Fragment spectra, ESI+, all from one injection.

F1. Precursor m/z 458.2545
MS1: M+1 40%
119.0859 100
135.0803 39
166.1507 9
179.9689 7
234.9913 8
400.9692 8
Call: By mass alone: 135.0803 C9H11O+, 119.0859 C9H11+. Elutes at 352 s. Energy setting: 30.

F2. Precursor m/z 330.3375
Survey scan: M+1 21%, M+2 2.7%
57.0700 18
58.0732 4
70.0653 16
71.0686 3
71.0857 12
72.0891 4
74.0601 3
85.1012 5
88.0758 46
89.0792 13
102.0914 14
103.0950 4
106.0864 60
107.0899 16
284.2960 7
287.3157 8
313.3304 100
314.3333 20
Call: The ion is C20H44NO2+. Possibly formed in the source. (p = 0.97). Elutes at 353 s. Energy setting: 30.
Fragment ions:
  284.2960 C18H38NO+ (C2H6O lost)
  85.1012 C6H13+
  71.0857 C5H11+
  57.0700 C4H9+

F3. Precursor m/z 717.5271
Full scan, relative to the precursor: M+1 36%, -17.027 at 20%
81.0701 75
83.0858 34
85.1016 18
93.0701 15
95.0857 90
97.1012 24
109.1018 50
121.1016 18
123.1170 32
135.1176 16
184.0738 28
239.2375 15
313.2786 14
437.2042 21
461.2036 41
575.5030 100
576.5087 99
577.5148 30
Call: Best ion formula, uncertain: C39H75NO8P+. The selected precursor is its M+1 isotope peak. (p = 0.81). Elutes at 353 s. Energy setting: 30.

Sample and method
Mass spectrometer: Thermo Orbitrap Exploris 120
Sample metadata: strain: isolate A40; method: positive ion mode; group: psychrophile; treatment: psychrophilic isolate inoculated, 6.5 C for 10 days; material: sterilized milk culture; chromatography: Reversed phase; ACQUITY UPLC HSS T3 (150 x 2.1mm,1.8um)
Dataset: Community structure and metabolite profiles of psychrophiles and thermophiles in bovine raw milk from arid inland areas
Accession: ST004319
